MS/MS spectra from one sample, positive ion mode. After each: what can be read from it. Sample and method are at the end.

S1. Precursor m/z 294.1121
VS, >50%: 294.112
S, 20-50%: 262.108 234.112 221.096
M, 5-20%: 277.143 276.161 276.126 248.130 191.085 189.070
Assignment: Not annotated. Retention time: 356 s.

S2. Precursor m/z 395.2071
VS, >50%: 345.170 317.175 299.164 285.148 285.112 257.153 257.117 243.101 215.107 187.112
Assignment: Likely calcium adduct ion: CaC15H35N2O7+. Confidence 0.69. Retention time: 488 s.

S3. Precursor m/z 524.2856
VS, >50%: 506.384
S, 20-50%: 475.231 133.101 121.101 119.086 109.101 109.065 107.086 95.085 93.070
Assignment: Fragments with one fitting formula: 133.101 C10H13+, 121.101 C9H13+, 119.086 C9H11+, 109.101 C8H13+, 107.086 C8H11+, 95.085 C7H11+, 93.070 C7H9+. Retention time: 583 s.

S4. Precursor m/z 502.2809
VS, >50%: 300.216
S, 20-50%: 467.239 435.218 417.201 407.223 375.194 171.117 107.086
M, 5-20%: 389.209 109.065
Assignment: Ion formula probably C28H40NO7+. Another ion of the same compound would help confirm this. Confidence 0.69. Retention time: 593 s.
Fragment ions: 107.086 = C8H11+ | 109.065 = C7H9O+ | 171.117 = C13H15+ | 300.216 = C16H30NO4+ | 375.194 = C25H27O3+ | 407.223 = C26H31O4+ (loss of C2H9NO3) | 435.218 = C27H31O5+ (loss of CH9NO2)

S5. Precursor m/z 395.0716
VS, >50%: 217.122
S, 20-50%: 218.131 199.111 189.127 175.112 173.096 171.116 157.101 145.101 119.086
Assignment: Fragments with one fitting formula: 171.116 C13H15+, 157.101 C12H13+, 145.101 C11H13+, 119.086 C9H11+. Retention time: 603 s.

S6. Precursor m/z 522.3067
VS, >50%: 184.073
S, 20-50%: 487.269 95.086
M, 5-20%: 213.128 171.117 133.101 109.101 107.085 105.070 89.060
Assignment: Neutral losses: H2O + NH3 to 487.269. Tentative formulas, best first: C28H44NO8+ 0.74. If C28H44NO8+: peaks explained: 487.269 C28H39O7+, 213.128 C15H17O+, 171.117 C13H15+, 133.101 C10H13+, 109.101 C8H13+, 107.085 C8H11+, 105.070 C8H9+, 95.086 C7H11+. Retention time: 615 s.

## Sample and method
Source given for the study: environmental samples
MS platform: Q Exactive
Extract: solid phase extraction (PPL), methanol
Method: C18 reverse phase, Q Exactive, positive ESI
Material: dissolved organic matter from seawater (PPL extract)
Dataset: Lab ETNP 2017 and 2018
